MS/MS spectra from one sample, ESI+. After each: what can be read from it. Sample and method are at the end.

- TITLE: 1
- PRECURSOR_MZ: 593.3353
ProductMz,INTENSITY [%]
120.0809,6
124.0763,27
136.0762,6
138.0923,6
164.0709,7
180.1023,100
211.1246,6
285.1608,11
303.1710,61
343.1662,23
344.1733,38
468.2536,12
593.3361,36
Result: [M+H]+ of C33H44N4O6, probably Urobilinogen, CCC1=C(C)C(Cc2[nH]c(Cc3[nH]c(CC4NC(=O)C(C)=C4CC)c(C)c3CCC(=O)O)c(CCC(=O)O)c2C)NC1=O. Class: Tetrapyrroles and derivatives. Confidence 0.70. Observed at 378 s.
Assigned peaks: 593.3361 C33H45N4O6+ (precursor); 344.1733 C19H24N2O4+•; 343.1662 C19H23N2O4+; 303.1710 C17H23N2O3+; 285.1608 C17H21N2O2+; 211.1246 C14H15N2+; 180.1023 C10H14NO2+; 164.0709 C9H10NO2+; 138.0923 C8H12NO+; 136.0762 C8H10NO+; 124.0763 C7H10NO+; 120.0809 C8H10N+
Candidates for C33H44N4O6 [M+H]+, with the chance of each: Urobilinogen, CCC1=C(C)C(Cc2[nH]c(Cc3[nH]c(CC4NC(=O)C(C)=C4CC)c(C)c3CCC(=O)O)c(CCC(=O)O)c2C)NC1=O, p=70%; CCC1=C(C)C(Cc2[nH]c(Cc3[nH]c(CC4NC(=O)C(CC)=C4C)c(C)c3CCC(=O)O)c(CCC(=O)O)c2C)NC1=O, p=6%; other, p=24%

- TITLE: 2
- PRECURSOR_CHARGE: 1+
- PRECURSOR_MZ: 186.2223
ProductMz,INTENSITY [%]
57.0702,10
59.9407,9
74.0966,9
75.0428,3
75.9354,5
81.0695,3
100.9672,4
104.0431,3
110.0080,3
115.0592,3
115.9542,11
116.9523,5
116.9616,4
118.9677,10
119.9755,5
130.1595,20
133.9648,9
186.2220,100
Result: Composition C12H28N+; not identified further. Observed at 379 s.

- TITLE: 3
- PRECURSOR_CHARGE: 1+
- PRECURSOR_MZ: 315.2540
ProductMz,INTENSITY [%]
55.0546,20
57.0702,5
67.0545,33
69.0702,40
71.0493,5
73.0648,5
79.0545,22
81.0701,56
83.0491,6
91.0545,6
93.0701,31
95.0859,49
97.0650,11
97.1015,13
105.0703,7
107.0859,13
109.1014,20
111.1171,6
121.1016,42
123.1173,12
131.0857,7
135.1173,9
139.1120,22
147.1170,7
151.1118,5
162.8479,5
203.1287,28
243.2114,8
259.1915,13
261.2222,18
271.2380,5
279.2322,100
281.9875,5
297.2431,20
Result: Tentatively the lipid FA 18:1;O2 (C18H34O4, [M+H]+). Confidence 0.55. Observed at 379 s.
Assigned peaks: 297.2431 C18H33O3+ (loss of H2O); 279.2322 C18H31O2+ (loss of 2 H2O); 261.2222 C18H29O+ (loss of 3 H2O); 259.1915 C14H27O4+ (loss of C4H8); 243.2114 C18H27+ (loss of H8O4); 203.1287 C10H19O4+; 151.1118 C10H15O+; 147.1170 C11H15+; 139.1120 C9H15O+; 135.1173 C10H15+; 131.0857 C10H11+; 123.1173 C9H15+; 121.1016 C9H13+; 111.1171 C8H15+; 109.1014 C8H13+; 107.0859 C8H11+; 105.0703 C8H9+; 97.1015 C7H13+; 97.0650 C6H9O+; 95.0859 C7H11+; 93.0701 C7H9+; 91.0545 C7H7+; 83.0491 C5H7O+; 81.0701 C6H9+; 79.0545 C6H7+; 73.0648 C4H9O+; 71.0493 C4H7O+; 69.0702 C5H9+; 67.0545 C5H7+; 57.0702 C4H9+; 55.0546 C4H7+

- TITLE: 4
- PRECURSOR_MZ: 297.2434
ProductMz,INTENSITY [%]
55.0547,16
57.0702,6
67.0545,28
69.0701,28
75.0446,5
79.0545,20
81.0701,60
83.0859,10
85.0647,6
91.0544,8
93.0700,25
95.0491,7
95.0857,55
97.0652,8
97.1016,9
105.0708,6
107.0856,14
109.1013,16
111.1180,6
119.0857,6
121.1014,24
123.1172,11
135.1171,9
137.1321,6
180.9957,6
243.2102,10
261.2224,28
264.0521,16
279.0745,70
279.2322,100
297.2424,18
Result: Tentatively the lipid FA 18:1;O2 (C18H34O4, [M+H-H2O]+). Confidence 0.53. Observed at 379 s.
Assigned peaks: 297.2424 C18H33O3+ (precursor); 279.2322 C18H31O2+ (loss of H2O); 261.2224 C18H29O+ (loss of 2 H2O); 243.2102 C18H27+ (loss of 3 H2O); 137.1321 C10H17+; 135.1171 C10H15+; 123.1172 C9H15+; 121.1014 C9H13+; 119.0857 C9H11+; 111.1180 C8H15+; 109.1013 C8H13+; 107.0856 C8H11+; 105.0708 C8H9+; 97.1016 C7H13+; 97.0652 C6H9O+; 95.0857 C7H11+; 95.0491 C6H7O+; 93.0700 C7H9+; 91.0544 C7H7+; 85.0647 C5H9O+; 83.0859 C6H11+; 81.0701 C6H9+; 79.0545 C6H7+; 75.0446 C3H7O2+; 69.0701 C5H9+; 67.0545 C5H7+; 57.0702 C4H9+; 55.0547 C4H7+

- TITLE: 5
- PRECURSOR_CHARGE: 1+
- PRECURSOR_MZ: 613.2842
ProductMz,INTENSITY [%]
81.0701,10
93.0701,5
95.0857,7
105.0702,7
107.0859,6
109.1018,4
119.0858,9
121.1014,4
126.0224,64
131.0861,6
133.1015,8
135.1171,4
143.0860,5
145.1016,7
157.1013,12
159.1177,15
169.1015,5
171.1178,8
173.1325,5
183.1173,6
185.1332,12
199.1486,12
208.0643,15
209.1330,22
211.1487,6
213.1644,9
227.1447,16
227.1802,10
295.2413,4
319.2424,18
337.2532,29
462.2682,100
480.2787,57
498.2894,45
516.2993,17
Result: [M+NH4]+ of C26H45NO10S2; a weak lead is 3-Sulfocholyltaurine, CC(CCC(=O)NCCS(=O)(=O)O)C1CCC2C3C(O)CC4CC(OS(=O)(=O)O)CCC4(C)C3CC(O)C12C or something close to it. Confidence 0.52. Observed at 380 s.
Assigned peaks: 516.2993 C26H46NO7S+ (loss of H3NO3S); 480.2787 C22H42NO10+; 462.2682 C22H40NO9+; 295.2413 C22H31+; 227.1802 C17H23+; 227.1447 C16H19O+; 213.1644 C16H21+; 211.1487 C16H19+; 208.0643 C7H14NO4S+; 199.1486 C15H19+; 185.1332 C14H17+; 183.1173 C14H15+; 173.1325 C13H17+; 171.1178 C13H15+; 169.1015 C13H13+; 159.1177 C12H15+; 157.1013 C12H13+; 145.1016 C11H13+; 143.0860 C11H11+; 135.1171 C10H15+; 133.1015 C10H13+; 131.0861 C10H11+; 126.0224 C2H8NO3S+; 121.1014 C9H13+; 119.0858 C9H11+; 109.1018 C8H13+; 107.0859 C8H11+; 105.0702 C8H9+; 95.0857 C7H11+; 93.0701 C7H9+; 81.0701 C6H9+
Candidates for C26H45NO10S2 [M+NH4]+, with the chance of each: 3-Sulfocholyltaurine, CC(CCC(=O)NCCS(=O)(=O)O)C1CCC2C3C(O)CC4CC(OS(=O)(=O)O)CCC4(C)C3CC(O)C12C, p=26%; CC(CCC(=O)NCCS(=O)(=O)O)C1CCC2C3C(OS(=O)(=O)O)CC4CC(O)CCC4(C)C3CC(O)C12C, p=16%; other, p=58%

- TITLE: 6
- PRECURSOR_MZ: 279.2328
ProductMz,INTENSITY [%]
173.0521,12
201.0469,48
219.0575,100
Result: Composition C18H31O2+; not identified further. A better scan would help confirm this. Observed at 380 s.

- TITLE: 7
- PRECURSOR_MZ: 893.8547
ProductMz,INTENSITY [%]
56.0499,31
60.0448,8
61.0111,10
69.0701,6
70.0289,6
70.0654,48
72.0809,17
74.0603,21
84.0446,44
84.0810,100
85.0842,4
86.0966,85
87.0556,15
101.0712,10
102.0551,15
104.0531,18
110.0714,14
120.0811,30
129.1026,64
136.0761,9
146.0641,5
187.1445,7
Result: Fragments with one fitting formula: 120.0811 C8H10N+, 102.0551 C4H8NO2+, 101.0712 C4H9N2O+, 87.0556 C3H7N2O+, 86.0966 C5H12N+, 84.0810 C5H10N+, 84.0446 C4H6NO+, 74.0603 C3H8NO+, 72.0809 C4H10N+, 70.0654 C4H8N+, 70.0289 C3H4NO+, 69.0701 C5H9+, 60.0448 C2H6NO+, 56.0499 C3H6N+. Often a marker: 120.0811 (phenylalanine immonium), 86.0966 (leucine or isoleucine immonium), 84.0810 (lysine or pipecolate immonium); isomers are possible. Observed at 380 s.

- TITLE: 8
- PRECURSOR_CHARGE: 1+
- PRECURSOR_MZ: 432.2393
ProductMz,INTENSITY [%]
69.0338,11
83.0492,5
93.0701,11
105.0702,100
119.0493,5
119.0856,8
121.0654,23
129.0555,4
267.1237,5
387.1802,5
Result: Ion formula probably C24H34NO6+. Confidence 0.85. Observed at 382 s.
Assigned peaks: 387.1802 C22H27O6+ (loss of C2H7N); 267.1237 C14H19O5+; 129.0555 C6H9O3+; 121.0654 C8H9O+; 119.0856 C9H11+; 119.0493 C8H7O+; 105.0702 C8H9+; 93.0701 C7H9+; 83.0492 C5H7O+; 69.0338 C4H5O+

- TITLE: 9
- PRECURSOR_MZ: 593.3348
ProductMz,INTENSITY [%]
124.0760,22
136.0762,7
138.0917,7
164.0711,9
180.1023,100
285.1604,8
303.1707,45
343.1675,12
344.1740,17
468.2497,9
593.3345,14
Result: [M+H]+ of C33H44N4O6, probably Urobilinogen, CCC1=C(C)C(Cc2[nH]c(Cc3[nH]c(CC4NC(=O)C(C)=C4CC)c(C)c3CCC(=O)O)c(CCC(=O)O)c2C)NC1=O. Class: Tetrapyrroles and derivatives. Confidence 0.71. Observed at 382 s.
Assigned peaks: 593.3345 C33H45N4O6+ (precursor); 468.2497 C26H34N3O5+; 344.1740 C19H24N2O4+•; 343.1675 C19H23N2O4+; 303.1707 C17H23N2O3+; 285.1604 C17H21N2O2+; 180.1023 C10H14NO2+; 164.0711 C9H10NO2+; 138.0917 C8H12NO+; 136.0762 C8H10NO+; 124.0760 C7H10NO+
Candidates for C33H44N4O6 [M+H]+, with the chance of each: Urobilinogen, CCC1=C(C)C(Cc2[nH]c(Cc3[nH]c(CC4NC(=O)C(C)=C4CC)c(C)c3CCC(=O)O)c(CCC(=O)O)c2C)NC1=O, p=71%; CCC1=C(C)C(Cc2[nH]c(Cc3[nH]c(CC4NC(=O)C(CC)=C4C)c(C)c3CCC(=O)O)c(CCC(=O)O)c2C)NC1=O, p=6%; other, p=23%

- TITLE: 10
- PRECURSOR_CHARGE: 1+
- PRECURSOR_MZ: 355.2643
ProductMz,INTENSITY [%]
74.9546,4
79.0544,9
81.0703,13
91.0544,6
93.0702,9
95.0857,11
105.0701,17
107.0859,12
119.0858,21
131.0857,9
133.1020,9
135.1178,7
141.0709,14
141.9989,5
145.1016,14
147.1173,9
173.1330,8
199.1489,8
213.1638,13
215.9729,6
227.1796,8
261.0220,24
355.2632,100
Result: Composition C24H35O2+; not identified further. Class: Steroids and steroid derivatives. Possibly formed in the source. Confidence 0.97. Observed at 382 s.
Assigned peaks: 355.2632 C24H35O2+ (precursor); 227.1796 C17H23+; 213.1638 C16H21+; 199.1489 C15H19+; 173.1330 C13H17+; 147.1173 C11H15+; 145.1016 C11H13+; 141.0709 C11H9+; 135.1178 C10H15+; 133.1020 C10H13+; 131.0857 C10H11+; 119.0858 C9H11+; 107.0859 C8H11+; 105.0701 C8H9+; 95.0857 C7H11+; 93.0702 C7H9+; 91.0544 C7H7+; 81.0703 C6H9+; 79.0544 C6H7+

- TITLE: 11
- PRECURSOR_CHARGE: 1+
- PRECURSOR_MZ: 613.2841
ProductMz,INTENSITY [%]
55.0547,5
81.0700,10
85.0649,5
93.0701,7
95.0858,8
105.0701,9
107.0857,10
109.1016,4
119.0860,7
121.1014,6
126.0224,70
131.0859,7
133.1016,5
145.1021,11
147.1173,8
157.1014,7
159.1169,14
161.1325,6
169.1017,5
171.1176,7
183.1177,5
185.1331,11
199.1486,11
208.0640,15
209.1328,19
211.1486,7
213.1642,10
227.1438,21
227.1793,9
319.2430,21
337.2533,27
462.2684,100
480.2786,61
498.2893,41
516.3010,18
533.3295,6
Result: [M+NH4]+ of C26H45NO10S2; a weak lead is 3-Sulfocholyltaurine, CC(CCC(=O)NCCS(=O)(=O)O)C1CCC2C3C(O)CC4CC(OS(=O)(=O)O)CCC4(C)C3CC(O)C12C or something close to it. Confidence 0.52. Observed at 383 s.
Assigned peaks: 533.3295 C26H49N2O7S+ (loss of SO3); 516.3010 C26H46NO7S+ (loss of H3NO3S); 480.2786 C22H42NO10+; 462.2684 C22H40NO9+; 227.1793 C17H23+; 227.1438 C16H19O+; 213.1642 C16H21+; 211.1486 C16H19+; 208.0640 C7H14NO4S+; 199.1486 C15H19+; 185.1331 C14H17+; 183.1177 C14H15+; 171.1176 C13H15+; 169.1017 C13H13+; 161.1325 C12H17+; 159.1169 C12H15+; 157.1014 C12H13+; 147.1173 C11H15+; 145.1021 C11H13+; 133.1016 C10H13+; 131.0859 C10H11+; 126.0224 C2H8NO3S+; 121.1014 C9H13+; 119.0860 C9H11+; 109.1016 C8H13+; 107.0857 C8H11+; 105.0701 C8H9+; 95.0858 C7H11+; 93.0701 C7H9+; 85.0649 C5H9O+; 81.0700 C6H9+; 55.0547 C4H7+
Candidates for C26H45NO10S2 [M+NH4]+, with the chance of each: 3-Sulfocholyltaurine, CC(CCC(=O)NCCS(=O)(=O)O)C1CCC2C3C(O)CC4CC(OS(=O)(=O)O)CCC4(C)C3CC(O)C12C, p=26%; CC(CCC(=O)NCCS(=O)(=O)O)C1CCC2C3C(OS(=O)(=O)O)CC4CC(O)CCC4(C)C3CC(O)C12C, p=16%; other, p=58%

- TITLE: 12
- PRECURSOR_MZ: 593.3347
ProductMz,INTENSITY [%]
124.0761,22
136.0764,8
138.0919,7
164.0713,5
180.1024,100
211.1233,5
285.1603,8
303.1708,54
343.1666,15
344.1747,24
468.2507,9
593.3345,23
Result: [M+H]+ of C33H44N4O6, probably Urobilinogen, CCC1=C(C)C(Cc2[nH]c(Cc3[nH]c(CC4NC(=O)C(C)=C4CC)c(C)c3CCC(=O)O)c(CCC(=O)O)c2C)NC1=O. Class: Tetrapyrroles and derivatives. Confidence 0.70. Observed at 386 s.
Assigned peaks: 593.3345 C33H45N4O6+ (precursor); 468.2507 C26H34N3O5+; 343.1666 C19H23N2O4+; 303.1708 C17H23N2O3+; 285.1603 C17H21N2O2+; 211.1233 C14H15N2+; 180.1024 C10H14NO2+; 164.0713 C9H10NO2+; 138.0919 C8H12NO+; 136.0764 C8H10NO+; 124.0761 C7H10NO+
Candidates for C33H44N4O6 [M+H]+, with the chance of each: Urobilinogen, CCC1=C(C)C(Cc2[nH]c(Cc3[nH]c(CC4NC(=O)C(C)=C4CC)c(C)c3CCC(=O)O)c(CCC(=O)O)c2C)NC1=O, p=70%; CCC1=C(C)C(Cc2[nH]c(Cc3[nH]c(CC4NC(=O)C(CC)=C4C)c(C)c3CCC(=O)O)c(CCC(=O)O)c2C)NC1=O, p=6%; other, p=24%

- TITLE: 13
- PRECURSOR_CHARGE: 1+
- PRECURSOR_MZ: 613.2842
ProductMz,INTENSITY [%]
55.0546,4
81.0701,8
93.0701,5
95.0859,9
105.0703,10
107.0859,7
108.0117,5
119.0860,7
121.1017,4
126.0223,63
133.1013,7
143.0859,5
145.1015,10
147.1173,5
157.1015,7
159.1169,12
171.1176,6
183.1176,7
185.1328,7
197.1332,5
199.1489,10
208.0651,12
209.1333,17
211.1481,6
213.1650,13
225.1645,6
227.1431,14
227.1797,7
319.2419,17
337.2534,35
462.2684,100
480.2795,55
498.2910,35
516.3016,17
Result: [M+NH4]+ of C26H45NO10S2; a weak lead is 3-Sulfocholyltaurine, CC(CCC(=O)NCCS(=O)(=O)O)C1CCC2C3C(O)CC4CC(OS(=O)(=O)O)CCC4(C)C3CC(O)C12C or something close to it. Class: Steroids and steroid derivatives. Confidence 0.52. Observed at 387 s.
Assigned peaks: 516.3016 C26H46NO7S+ (loss of H3NO3S); 498.2910 C23H48NO6S2+; 462.2684 C22H40NO9+; 227.1797 C17H23+; 227.1431 C16H19O+; 225.1645 C17H21+; 213.1650 C16H21+; 211.1481 C16H19+; 208.0651 C7H14NO4S+; 199.1489 C15H19+; 197.1332 C15H17+; 185.1328 C14H17+; 183.1176 C14H15+; 171.1176 C13H15+; 159.1169 C12H15+; 157.1015 C12H13+; 147.1173 C11H15+; 145.1015 C11H13+; 143.0859 C11H11+; 133.1013 C10H13+; 126.0223 C2H8NO3S+; 121.1017 C9H13+; 119.0860 C9H11+; 108.0117 C2H6NO2S+; 107.0859 C8H11+; 105.0703 C8H9+; 95.0859 C7H11+; 93.0701 C7H9+; 81.0701 C6H9+; 55.0546 C4H7+
Candidates for C26H45NO10S2 [M+NH4]+, with the chance of each: 3-Sulfocholyltaurine, CC(CCC(=O)NCCS(=O)(=O)O)C1CCC2C3C(O)CC4CC(OS(=O)(=O)O)CCC4(C)C3CC(O)C12C, p=26%; CC(CCC(=O)NCCS(=O)(=O)O)C1CCC2C3C(OS(=O)(=O)O)CC4CC(O)CCC4(C)C3CC(O)C12C, p=16%; other, p=58%

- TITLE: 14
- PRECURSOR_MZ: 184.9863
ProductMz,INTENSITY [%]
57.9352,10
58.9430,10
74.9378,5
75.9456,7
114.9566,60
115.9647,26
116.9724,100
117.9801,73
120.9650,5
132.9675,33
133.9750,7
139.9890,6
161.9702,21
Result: Reads as inorganic or metal-containing ion. Confidence 0.80. Observed at 388 s.

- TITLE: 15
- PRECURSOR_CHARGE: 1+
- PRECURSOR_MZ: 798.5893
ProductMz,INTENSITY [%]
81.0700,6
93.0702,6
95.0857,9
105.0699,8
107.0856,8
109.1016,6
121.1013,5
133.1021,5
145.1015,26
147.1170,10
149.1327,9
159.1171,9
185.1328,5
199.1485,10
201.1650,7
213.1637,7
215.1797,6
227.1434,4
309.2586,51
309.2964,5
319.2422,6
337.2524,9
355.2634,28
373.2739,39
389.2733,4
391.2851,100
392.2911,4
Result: Likely 12-Ketolithocholic acid, CC(CCC(=O)O)C1CCC2C3CCC4CC(O)CCC4(C)C3CC(=O)C12C or a close isomer (C24H38O4, [2M+NH4]+). Class: Steroids and steroid derivatives. Another ion of the same compound would help confirm this. Confidence 0.78. Observed at 389 s.
Assigned peaks: 391.2851 C24H39O4+; 373.2739 C24H37O3+; 355.2634 C24H35O2+; 337.2524 C24H33O+; 319.2422 C24H31+; 309.2586 C23H33+; 227.1434 C16H19O+; 215.1797 C16H23+; 213.1637 C16H21+; 201.1650 C15H21+; 199.1485 C15H19+; 185.1328 C14H17+; 159.1171 C12H15+; 149.1327 C11H17+; 147.1170 C11H15+; 145.1015 C11H13+; 133.1021 C10H13+; 121.1013 C9H13+; 109.1016 C8H13+; 107.0856 C8H11+; 105.0699 C8H9+; 95.0857 C7H11+; 93.0702 C7H9+; 81.0700 C6H9+

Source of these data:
Sample origin: Mus musculus
Mass spectrometer: Q Exactive
This injection: material: feces; method: Q Exactive; strain: C57BL/6J
Title: Hyperglycemic Gut Antibiotic Resilience
MassIVE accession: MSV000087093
